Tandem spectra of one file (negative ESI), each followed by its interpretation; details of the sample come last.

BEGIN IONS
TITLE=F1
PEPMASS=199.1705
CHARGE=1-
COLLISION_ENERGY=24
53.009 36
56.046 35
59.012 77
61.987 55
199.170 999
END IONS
Best ion formula, uncertain: C12H23O2-. tR 378 s.

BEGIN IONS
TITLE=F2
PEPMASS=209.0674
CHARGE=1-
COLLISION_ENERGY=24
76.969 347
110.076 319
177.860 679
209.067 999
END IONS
Likely inorganic or metal-containing ion. This scan alone may not settle the call. tR 378 s.

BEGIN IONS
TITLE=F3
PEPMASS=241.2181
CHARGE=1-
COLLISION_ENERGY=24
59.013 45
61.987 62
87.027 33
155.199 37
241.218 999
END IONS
Best ion formula, uncertain: C15H29O2-. This scan alone may not settle the call. tR 379 s.

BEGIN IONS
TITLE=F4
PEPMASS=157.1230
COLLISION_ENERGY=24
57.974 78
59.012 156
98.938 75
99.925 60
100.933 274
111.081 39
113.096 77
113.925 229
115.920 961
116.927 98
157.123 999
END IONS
Best ion formula, uncertain: C9H17O2-. Much of the strong signal is not assigned to this ion. tR 379 s.

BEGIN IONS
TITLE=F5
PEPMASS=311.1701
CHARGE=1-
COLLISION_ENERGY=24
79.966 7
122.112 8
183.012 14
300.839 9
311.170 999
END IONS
Best ion formula, uncertain: C17H27O3S-. This scan alone may not settle the call. tR 380 s.

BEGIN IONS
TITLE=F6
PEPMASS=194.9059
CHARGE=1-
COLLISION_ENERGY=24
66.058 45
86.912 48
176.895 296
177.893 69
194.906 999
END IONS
Likely inorganic or metal-containing ion. tR 380 s.

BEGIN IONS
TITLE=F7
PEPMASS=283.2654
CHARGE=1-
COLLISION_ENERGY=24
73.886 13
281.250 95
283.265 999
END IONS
The ion is C18H35O2-. This scan alone may not settle the call. tR 381 s.

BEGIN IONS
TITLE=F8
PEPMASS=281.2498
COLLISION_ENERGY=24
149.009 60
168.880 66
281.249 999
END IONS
Best ion formula, uncertain: C18H33O2-. This scan alone may not settle the call. tR 381 s.

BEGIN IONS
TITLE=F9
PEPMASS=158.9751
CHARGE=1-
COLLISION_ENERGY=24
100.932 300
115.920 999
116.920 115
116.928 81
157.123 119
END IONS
Likely inorganic or metal-containing ion. tR 382 s.

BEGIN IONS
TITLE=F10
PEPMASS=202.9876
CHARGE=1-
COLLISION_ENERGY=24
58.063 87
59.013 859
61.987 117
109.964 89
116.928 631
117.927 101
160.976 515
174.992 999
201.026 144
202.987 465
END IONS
Mass differences fit CO to 174.992. No confident formula. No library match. tR 383 s.

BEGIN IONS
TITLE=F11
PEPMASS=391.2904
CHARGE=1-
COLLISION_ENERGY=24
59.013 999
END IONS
Tentative formulas, best first: C21H43O4S- (56% of fragment height). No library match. tR 383 s.

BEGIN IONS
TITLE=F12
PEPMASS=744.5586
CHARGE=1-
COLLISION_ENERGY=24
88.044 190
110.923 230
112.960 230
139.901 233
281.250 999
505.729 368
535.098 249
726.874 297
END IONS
Best ion formula, uncertain: C41H79NO8P-. This scan alone may not settle the call. Much of the strong signal is not assigned to this ion. tR 384 s.

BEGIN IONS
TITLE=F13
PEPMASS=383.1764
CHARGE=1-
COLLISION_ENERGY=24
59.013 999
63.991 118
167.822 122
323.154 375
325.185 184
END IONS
Mass differences fit C2H4O2 to 323.154. Tentative formulas, best first: C25H23N2O2- (75% of fragment height). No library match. tR 384 s.

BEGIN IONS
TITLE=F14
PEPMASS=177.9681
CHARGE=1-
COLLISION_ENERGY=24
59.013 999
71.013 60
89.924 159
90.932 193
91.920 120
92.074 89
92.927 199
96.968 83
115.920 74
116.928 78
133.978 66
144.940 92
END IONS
Likely inorganic or metal-containing ion. tR 386 s.

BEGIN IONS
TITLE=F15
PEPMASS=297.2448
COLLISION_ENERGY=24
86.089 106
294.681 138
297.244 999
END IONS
Best ion formula, uncertain: C18H33O3-. This scan alone may not settle the call. The spectrum may be mixed. tR 386 s.

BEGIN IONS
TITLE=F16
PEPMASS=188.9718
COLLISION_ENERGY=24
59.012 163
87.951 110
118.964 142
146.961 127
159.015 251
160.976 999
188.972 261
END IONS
Mass differences fit CO to 160.976, C2H2O to 146.961. No confident formula. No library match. tR 386 s.

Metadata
Organism: Homo sapiens
MS platform: Thermo Q Exactive Orbitrap
Material: cultured cells
Strain: K562
Genotype: IFITM3 overexpression
Sample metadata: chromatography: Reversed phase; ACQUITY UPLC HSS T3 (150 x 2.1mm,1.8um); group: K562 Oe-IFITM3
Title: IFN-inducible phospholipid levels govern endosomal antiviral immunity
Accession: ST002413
